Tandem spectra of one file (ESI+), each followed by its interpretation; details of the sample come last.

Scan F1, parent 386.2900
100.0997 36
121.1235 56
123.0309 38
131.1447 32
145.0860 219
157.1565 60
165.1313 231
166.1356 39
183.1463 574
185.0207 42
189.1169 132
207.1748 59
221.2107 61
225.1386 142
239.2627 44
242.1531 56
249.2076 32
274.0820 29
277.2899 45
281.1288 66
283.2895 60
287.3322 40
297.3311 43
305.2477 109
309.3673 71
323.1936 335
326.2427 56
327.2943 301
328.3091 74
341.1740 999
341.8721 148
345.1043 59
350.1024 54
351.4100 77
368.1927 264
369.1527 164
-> Tentative composition C21H40NO5+. This scan alone may not settle the call. Some main peaks are unassigned, so the spectrum may be mixed. Retention time: 430 s.

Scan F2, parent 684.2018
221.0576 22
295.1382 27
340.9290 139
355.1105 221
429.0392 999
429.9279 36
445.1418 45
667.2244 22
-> Reads as siloxane background ion. This scan alone may not settle the call. (p = 0.93). Retention time: 433 s.

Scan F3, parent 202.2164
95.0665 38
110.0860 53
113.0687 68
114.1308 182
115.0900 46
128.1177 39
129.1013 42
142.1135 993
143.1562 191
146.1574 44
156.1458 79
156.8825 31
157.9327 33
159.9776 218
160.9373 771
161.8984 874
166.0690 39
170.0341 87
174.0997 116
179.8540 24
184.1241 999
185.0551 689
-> Tentative composition C12H28NO+. Some main peaks are unassigned, so the spectrum may be mixed. Retention time: 439 s.

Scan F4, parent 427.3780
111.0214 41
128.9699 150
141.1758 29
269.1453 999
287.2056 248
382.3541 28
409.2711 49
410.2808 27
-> Composition C26H51O4+; not identified further. This scan alone may not settle the call. Some main peaks are unassigned, so the spectrum may be mixed. Retention time: 442 s.

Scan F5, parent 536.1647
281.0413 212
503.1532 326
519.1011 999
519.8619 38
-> Reads as siloxane background ion. This scan alone may not settle the call. (p = 0.93). Retention time: 467 s.

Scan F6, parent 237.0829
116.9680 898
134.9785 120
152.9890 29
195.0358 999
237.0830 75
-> Likely calcium adduct ion: CaC8H21O3S+. (p = 0.93). Retention time: 482 s.

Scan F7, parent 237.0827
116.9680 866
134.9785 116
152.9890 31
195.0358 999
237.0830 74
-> Likely calcium adduct ion: CaC8H21O3S+. (p = 0.93). Retention time: 544 s.

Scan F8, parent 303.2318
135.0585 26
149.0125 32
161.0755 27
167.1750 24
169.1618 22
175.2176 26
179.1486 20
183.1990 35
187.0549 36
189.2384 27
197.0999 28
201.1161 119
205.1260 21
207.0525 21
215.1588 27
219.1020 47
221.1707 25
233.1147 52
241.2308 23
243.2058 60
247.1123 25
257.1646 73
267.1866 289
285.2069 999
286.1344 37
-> Composition C20H31O2+; not identified further. This scan alone may not settle the call. Some main peaks are unassigned, so the spectrum may be mixed. Retention time: 556 s.

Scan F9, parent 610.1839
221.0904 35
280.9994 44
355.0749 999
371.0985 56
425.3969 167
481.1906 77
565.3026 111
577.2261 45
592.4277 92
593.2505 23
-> Reads as siloxane background ion. This scan alone may not settle the call. (p = 0.93). Retention time: 576 s.

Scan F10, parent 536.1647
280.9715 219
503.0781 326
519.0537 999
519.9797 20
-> Reads as siloxane background ion. This scan alone may not settle the call. (p = 0.93). Retention time: 590 s.

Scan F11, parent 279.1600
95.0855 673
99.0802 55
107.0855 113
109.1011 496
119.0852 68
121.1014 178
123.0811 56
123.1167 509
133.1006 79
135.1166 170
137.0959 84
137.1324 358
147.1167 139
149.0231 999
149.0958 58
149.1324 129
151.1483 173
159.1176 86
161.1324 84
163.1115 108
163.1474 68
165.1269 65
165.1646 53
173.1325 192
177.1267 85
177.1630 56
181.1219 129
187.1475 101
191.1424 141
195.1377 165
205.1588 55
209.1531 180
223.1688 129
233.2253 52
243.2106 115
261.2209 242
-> Ion C16H23O4+, likely [M+H]+ of C16H22O4; structure open. Likely class: Benzene and substituted derivatives. (p = 0.95). Retention time: 599 s.
Ranked candidates for C16H22O4 [M+H]+: Dibutyl phthalate, CCCCOC(=O)c1ccccc1C(=O)OCCCC 0.30; Diisobutyl phthalate, CC(C)COC(=O)c1ccccc1C(=O)OCC(C)C 0.10; MEHP, CCCCC(CC)COC(=O)c1ccccc1C(=O)O 0.04; something else 0.56
Peak assignments: 223.1688: C14H23O2+ (C2O2 lost); 209.1531: C13H21O2+ (C3H2O2 lost); 205.1588: C14H21O+ (C2H2O3 lost); 195.1377: C12H19O2+ (C4H4O2 lost); 191.1424: C13H19O+ (C3H4O3 lost); 187.1475: C14H19+ (C2H4O4 lost); 181.1219: C11H17O2+ (C5H6O2 lost); 177.1630: C13H21+; 177.1267: C12H17O+; 173.1325: C13H17+; 165.1646: C12H21+; 165.1269: C11H17O+; 163.1474: C12H19+; 163.1115: C11H15O+; 161.1324: C12H17+; 159.1176: C12H15+; 151.1483: C11H19+; 149.1324: C11H17+; 149.0958: C10H13O+; 149.0231: C8H5O3+; 147.1167: C11H15+; 137.1324: C10H17+; 137.0959: C9H13O+; 135.1166: C10H15+; 133.1006: C10H13+; 123.1167: C9H15+; 123.0811: C8H11O+; 121.1014: C9H13+; 119.0852: C9H11+; 109.1011: C8H13+; 107.0855: C8H11+; 99.0802: C6H11O+; 95.0855: C7H11+

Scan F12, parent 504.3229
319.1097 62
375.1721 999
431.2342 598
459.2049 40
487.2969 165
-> Tentative composition C29H47NO4P+. (p = 0.59). Retention time: 606 s.
Ranked candidates for C29H43O4P [M+NH4]+: CC(C)(C)c1cc2c(c(C(C)(C)C)c1)OP(=O)(O)Oc1c(cc(C(C)(C)C)cc1C(C)(C)C)C2 0.39; something else 0.61
Peak assignments: 487.2969: C29H44O4P+ (NH3 lost); 431.2342: C25H36O4P+ (C4H11N lost); 375.1721: C21H28O4P+; 319.1097: C17H20O4P+

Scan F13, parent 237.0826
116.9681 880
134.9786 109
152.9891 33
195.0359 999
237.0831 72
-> Likely calcium adduct ion: CaC8H21O3S+. (p = 0.93). Retention time: 611 s.

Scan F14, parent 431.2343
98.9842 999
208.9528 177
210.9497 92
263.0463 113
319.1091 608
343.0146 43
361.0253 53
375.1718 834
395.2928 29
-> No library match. Candidate ion formulas, none certain: C25H36O4P+ (score 0.30, explains 61%). Neutral losses: C4H8 to 375.1718. Retention time: 618 s.

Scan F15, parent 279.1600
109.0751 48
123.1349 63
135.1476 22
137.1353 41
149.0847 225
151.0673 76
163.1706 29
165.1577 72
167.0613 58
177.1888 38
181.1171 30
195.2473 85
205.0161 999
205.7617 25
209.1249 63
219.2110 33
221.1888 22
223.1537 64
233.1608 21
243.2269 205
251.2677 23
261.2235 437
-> Tentative composition C16H23O4+. This scan alone may not settle the call. Some main peaks are unassigned, so the spectrum may be mixed. Retention time: 661 s.

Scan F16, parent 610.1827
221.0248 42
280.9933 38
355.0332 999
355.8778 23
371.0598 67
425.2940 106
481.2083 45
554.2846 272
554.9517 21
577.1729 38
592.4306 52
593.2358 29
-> Reads as siloxane background ion. This scan alone may not settle the call. (p = 0.93). Retention time: 669 s.

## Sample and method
Sample origin: Mus musculus
Instrument: LTQ Orbitrap Velos
Study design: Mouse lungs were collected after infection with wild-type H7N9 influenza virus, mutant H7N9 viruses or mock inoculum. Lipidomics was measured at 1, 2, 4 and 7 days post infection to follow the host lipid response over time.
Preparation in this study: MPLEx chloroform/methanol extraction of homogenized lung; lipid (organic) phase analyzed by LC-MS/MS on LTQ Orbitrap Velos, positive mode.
Sample: time: 2 days; material: lung; method: lipidomics LC-MS/MS positive mode, LTQ Orbitrap Velos
Dataset: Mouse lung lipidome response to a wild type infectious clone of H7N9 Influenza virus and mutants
